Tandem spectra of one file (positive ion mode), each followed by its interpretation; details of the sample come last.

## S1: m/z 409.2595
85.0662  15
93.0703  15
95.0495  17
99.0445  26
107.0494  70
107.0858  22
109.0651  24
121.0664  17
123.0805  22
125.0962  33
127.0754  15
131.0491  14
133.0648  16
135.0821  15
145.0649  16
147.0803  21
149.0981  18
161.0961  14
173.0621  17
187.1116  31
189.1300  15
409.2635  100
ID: Low-mass fragments fit 127.0754 C7H11O2+, 109.0651 C7H9O+, 107.0858 C8H11+, 107.0494 C7H7O+, 99.0445 C5H7O2+, 95.0495 C6H7O+, 93.0703 C7H9+. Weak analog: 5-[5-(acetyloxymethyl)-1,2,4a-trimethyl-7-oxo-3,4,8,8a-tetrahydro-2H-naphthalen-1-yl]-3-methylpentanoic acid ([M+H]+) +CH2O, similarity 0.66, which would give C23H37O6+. Retention 3.3 min.

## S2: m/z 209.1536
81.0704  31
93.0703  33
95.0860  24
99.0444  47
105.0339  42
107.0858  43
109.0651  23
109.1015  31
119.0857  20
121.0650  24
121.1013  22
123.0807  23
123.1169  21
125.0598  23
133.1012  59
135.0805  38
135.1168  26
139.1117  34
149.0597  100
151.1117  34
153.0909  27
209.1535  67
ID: C13H21O2+; most likely C13H20O2 as [M+H]+. No structure assigned. (p = 0.84). Retention 3.3 min.
Structure candidates for C13H20O2 [M+H]+, most likely first: CC(=O)C=CC12OC1(C)CCCC2(C)C 0.05 | hydroxy-beta-ionone, CC(=O)C=CC1=C(C)CC(O)CC1(C)C 0.05 | none of these 0.90
Peak assignments: 209.1535: C13H21O2+ precursor | 153.0909: C9H13O2+ (C4H8 lost) | 151.1117: C10H15O+ (C3H6O lost) | 139.1117: C9H15O+ (C4H6O lost) | 135.1168: C10H15+ (C3H6O2 lost) | 133.1012: C10H13+ (C3H8O2 lost) | 125.0598: C7H9O2+ (C6H12 lost) | 123.1169: C9H15+ (C4H6O2 lost) | 121.0650: C8H9O+ (C5H12O lost) | 119.0857: C9H11+ (C4H10O2 lost) | 109.1015: C8H13+ | 109.0651: C7H9O+ | 107.0858: C8H11+ | 105.0339: C7H5O+ | 99.0444: C5H7O2+ | 95.0860: C7H11+ | 93.0703: C7H9+ | 81.0704: C6H9+

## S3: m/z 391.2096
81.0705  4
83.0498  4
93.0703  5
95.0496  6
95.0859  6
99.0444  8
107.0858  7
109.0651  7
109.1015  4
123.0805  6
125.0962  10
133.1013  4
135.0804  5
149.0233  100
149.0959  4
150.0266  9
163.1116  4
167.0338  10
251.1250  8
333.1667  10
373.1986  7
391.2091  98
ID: Low-mass fragments fit 109.0651 C7H9O+, 107.0858 C8H11+, 99.0444 C5H7O2+, 95.0859 C7H11+, 95.0496 C6H7O+, 93.0703 C7H9+. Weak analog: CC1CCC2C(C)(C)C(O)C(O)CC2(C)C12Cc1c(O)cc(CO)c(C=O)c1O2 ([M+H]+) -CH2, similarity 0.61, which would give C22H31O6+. Retention 3.3 min.

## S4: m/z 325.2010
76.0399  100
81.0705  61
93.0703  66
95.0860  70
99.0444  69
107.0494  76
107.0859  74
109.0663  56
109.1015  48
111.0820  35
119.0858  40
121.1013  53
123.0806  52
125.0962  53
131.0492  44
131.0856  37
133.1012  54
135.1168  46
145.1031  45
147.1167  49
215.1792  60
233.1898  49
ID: C18H29O5+; most likely C18H28O5 as [M+H]+. No structure assigned. (p = 0.83). Retention 3.3 min.
Structure candidates for C18H28O5 [M+H]+, most likely first: Hymeglusin, CC(=CC(=O)O)C=C(C)CC(C)CCCCC1OC(=O)C1CO 0.09 | CC12CC3OCCCC3OC1CC1OC3CCCOC3CC1O2 0.05 | none of these 0.86
Peak assignments: 233.1898: C16H25O+ (C2H4O4 lost) | 215.1792: C16H23+ | 147.1167: C11H15+ | 135.1168: C10H15+ | 133.1012: C10H13+ | 131.0856: C10H11+ | 131.0492: C9H7O+ | 119.0858: C9H11+ | 109.1015: C8H13+ | 107.0859: C8H11+ | 107.0494: C7H7O+ | 99.0444: C5H7O2+ | 95.0860: C7H11+ | 93.0703: C7H9+ | 81.0705: C6H9+

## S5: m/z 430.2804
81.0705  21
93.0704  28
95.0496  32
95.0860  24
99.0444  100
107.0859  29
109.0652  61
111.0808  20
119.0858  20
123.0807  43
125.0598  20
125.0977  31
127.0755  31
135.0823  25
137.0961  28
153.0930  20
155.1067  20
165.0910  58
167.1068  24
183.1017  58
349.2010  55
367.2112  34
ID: Tentative formulas, best first: C22H40NO7+, score 0.70. Under C22H40NO7+: assigned ions: 367.2112 C20H31O6+, 349.2010 C20H29O5+, 183.1017 C10H15O3+, 167.1068 C10H15O2+, 165.0910 C10H13O2+, 155.1067 C9H15O2+, 137.0961 C9H13O+, 127.0755 C7H11O2+, 125.0598 C7H9O2+, 119.0858 C9H11+, 111.0808 C7H11O+, 109.0652 C7H9O+, 107.0859 C8H11+, 99.0444 C5H7O2+, 95.0860 C7H11+, 95.0496 C6H7O+, 93.0704 C7H9+, 81.0705 C6H9+. Retention 3.3 min.

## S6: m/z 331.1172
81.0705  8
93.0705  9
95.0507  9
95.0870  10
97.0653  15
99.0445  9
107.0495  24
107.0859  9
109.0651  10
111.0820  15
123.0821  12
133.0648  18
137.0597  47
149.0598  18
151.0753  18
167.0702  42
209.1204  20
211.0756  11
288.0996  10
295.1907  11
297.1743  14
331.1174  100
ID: Tentative composition C18H19O6+. A better scan would help confirm this. (p = 0.78). Retention 3.4 min.
Peak assignments: 331.1174: C18H19O6+ precursor | 288.0996: C16H16O5+• | 211.0756: C14H11O2+ | 167.0702: C9H11O3+ | 151.0753: C9H11O2+ | 149.0598: C9H9O2+ | 137.0597: C8H9O2+ | 133.0648: C9H9O+ | 109.0651: C7H9O+ | 107.0859: C8H11+ | 107.0495: C7H7O+ | 99.0445: C5H7O2+ | 97.0653: C6H9O+ | 93.0705: C7H9+ | 81.0705: C6H9+

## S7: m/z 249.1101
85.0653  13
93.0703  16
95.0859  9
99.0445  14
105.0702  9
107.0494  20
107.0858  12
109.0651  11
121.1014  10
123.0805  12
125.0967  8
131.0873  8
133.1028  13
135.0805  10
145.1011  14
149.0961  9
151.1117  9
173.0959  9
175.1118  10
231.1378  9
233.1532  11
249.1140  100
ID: Low-mass fragments fit 145.1011 C11H13+, 109.0651 C7H9O+, 107.0858 C8H11+, 107.0494 C7H7O+, 105.0702 C8H9+, 99.0445 C5H7O2+, 95.0859 C7H11+, 93.0703 C7H9+, 85.0653 C5H9O+. Tentative formulas, best first: C12H16F3O2+, score 0.14. Retention 3.4 min.

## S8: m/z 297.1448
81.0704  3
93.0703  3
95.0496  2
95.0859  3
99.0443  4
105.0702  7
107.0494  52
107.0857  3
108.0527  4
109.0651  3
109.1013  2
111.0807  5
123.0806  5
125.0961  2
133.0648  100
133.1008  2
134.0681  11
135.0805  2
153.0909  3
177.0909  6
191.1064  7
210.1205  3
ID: Tentative formulas, best first: C14H21N2O5+, score 0.72; C12H26O6P+, score 0.26. The first would be C14H20N2O5 as [M+H]+. Under C14H21N2O5+: peaks explained: 191.1064 C12H15O2+, 177.0909 C11H13O2+, 133.0648 C9H9O+, 111.0807 C7H11O+, 107.0494 C7H7O+, 105.0702 C8H9+. Retention 3.4 min.

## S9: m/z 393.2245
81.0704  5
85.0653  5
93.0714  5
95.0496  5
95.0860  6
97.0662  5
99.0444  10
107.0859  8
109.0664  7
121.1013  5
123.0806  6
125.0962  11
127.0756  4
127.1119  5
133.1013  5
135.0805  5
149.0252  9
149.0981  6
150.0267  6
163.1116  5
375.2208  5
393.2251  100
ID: C20H34NaO6+; most likely C20H34O6 as [M+Na]+. No structure assigned. A better scan would help confirm this. (p = 0.72). Retention 3.4 min.
Peak assignments: 393.2251: C20H34NaO6+ precursor | 163.1116: C11H15O+ | 133.1013: C10H13+ | 127.1119: C8H15O+ | 127.0756: C7H11O2+ | 107.0859: C8H11+ | 99.0444: C5H7O2+ | 95.0860: C7H11+ | 95.0496: C6H7O+ | 85.0653: C5H9O+ | 81.0704: C6H9+

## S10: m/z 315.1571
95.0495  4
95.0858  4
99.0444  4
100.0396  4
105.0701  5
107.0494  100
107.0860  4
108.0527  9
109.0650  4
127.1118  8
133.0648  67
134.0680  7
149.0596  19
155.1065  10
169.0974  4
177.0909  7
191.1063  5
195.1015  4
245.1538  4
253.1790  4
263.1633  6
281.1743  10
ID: Tentatively Platyphyllonol, O=C(CCc1ccc(O)cc1)CC(O)CCc1ccc(O)cc1 or a related isomer (C19H22O4, [M+H]+). (p = 0.54). Retention 3.4 min.
Structure candidates for C19H22O4 [M+H]+, most likely first: Platyphyllonol, O=C(CCc1ccc(O)cc1)CC(O)CCc1ccc(O)cc1 0.38 | none of these 0.62
Peak assignments: 245.1538: C16H21O2+ (C3H2O2 lost) | 191.1063: C12H15O2+ | 177.0909: C11H13O2+ | 155.1065: C9H15O2+ | 149.0596: C9H9O2+ | 133.0648: C9H9O+ | 127.1118: C8H15O+ | 107.0494: C7H7O+ | 105.0701: C8H9+ | 95.0858: C7H11+

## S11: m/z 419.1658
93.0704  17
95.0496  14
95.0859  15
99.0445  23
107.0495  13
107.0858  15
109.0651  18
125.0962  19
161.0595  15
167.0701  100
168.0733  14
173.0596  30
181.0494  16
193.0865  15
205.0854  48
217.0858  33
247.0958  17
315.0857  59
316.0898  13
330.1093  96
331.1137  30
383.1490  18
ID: Low-mass fragments fit 109.0651 C7H9O+, 107.0858 C8H11+, 107.0495 C7H7O+, 99.0445 C5H7O2+, 95.0859 C7H11+, 95.0496 C6H7O+, 93.0704 C7H9+. Tentative formulas, best first: C20H28NaO8+, score 0.09. Retention 3.4 min.

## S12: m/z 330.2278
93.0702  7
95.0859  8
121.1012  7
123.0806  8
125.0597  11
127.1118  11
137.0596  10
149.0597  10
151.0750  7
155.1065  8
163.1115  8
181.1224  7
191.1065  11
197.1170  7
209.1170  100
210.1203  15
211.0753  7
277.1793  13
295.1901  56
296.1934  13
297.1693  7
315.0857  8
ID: C17H32NO5+; most likely C17H28O5 as [M+NH4]+. No structure assigned. Some main peaks are unassigned, so the spectrum may be mixed. Retention 3.4 min.

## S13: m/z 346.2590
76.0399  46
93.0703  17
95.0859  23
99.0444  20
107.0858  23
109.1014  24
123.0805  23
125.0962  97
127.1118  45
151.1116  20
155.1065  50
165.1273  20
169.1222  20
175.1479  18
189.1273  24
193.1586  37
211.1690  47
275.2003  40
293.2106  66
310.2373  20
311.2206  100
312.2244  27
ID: Ion formula C18H36NO5+; adduct and structure open. (p = 0.96). Retention 3.4 min.
Peak assignments: 310.2373: C18H32NO3+ (2 H2O lost) | 293.2106: C18H29O3+ (2 H2O + NH3 lost) | 275.2003: C18H27O2+ (H9NO3 lost) | 211.1690: C13H23O2+ | 189.1273: C13H17O+ | 175.1479: C13H19+ | 169.1222: C10H17O2+ | 165.1273: C11H17O+ | 155.1065: C9H15O2+ | 151.1116: C10H15O+ | 127.1118: C8H15O+ | 109.1014: C8H13+ | 107.0858: C8H11+ | 99.0444: C5H7O2+ | 95.0859: C7H11+ | 93.0703: C7H9+

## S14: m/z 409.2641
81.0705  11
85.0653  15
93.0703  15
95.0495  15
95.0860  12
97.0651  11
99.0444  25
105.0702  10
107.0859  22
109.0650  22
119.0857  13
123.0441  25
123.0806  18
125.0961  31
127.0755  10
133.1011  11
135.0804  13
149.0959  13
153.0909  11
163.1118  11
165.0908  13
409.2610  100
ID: Low-mass fragments fit 163.1118 C11H15O+, 133.1011 C10H13+, 127.0755 C7H11O2+, 123.0441 C7H7O2+, 119.0857 C9H11+, 109.0650 C7H9O+, 107.0859 C8H11+, 105.0702 C8H9+, 99.0444 C5H7O2+, 97.0651 C6H9O+, 95.0860 C7H11+, 95.0495 C6H7O+, 93.0703 C7H9+, 85.0653 C5H9O+, 81.0705 C6H9+. Retention 3.5 min.

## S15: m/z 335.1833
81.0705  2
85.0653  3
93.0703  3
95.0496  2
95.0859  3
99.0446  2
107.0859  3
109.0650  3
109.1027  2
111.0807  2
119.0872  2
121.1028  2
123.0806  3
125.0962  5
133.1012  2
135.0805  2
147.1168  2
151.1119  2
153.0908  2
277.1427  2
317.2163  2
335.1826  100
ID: C17H28NaO5+; most likely C17H28O5 as [M+Na]+. No structure assigned. This ion alone may not settle the call. (p = 0.75). Retention 3.5 min.
Peak assignments: 335.1826: C17H28NaO5+ precursor | 153.0908: C9H13O2+ | 151.1119: C10H15O+ | 147.1168: C11H15+ | 133.1012: C10H13+ | 111.0807: C7H11O+ | 109.0650: C7H9O+ | 107.0859: C8H11+ | 99.0446: C5H7O2+ | 95.0859: C7H11+ | 95.0496: C6H7O+ | 93.0703: C7H9+ | 85.0653: C5H9O+ | 81.0705: C6H9+

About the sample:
Species: Homo sapiens
Mass spectrometer: Q Exactive
Preparation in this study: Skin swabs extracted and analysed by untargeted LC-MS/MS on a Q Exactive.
Material: skin swab
Dataset: MS Person Group 2
Tags: Human skin, metabolomics, meta-metabolimcs
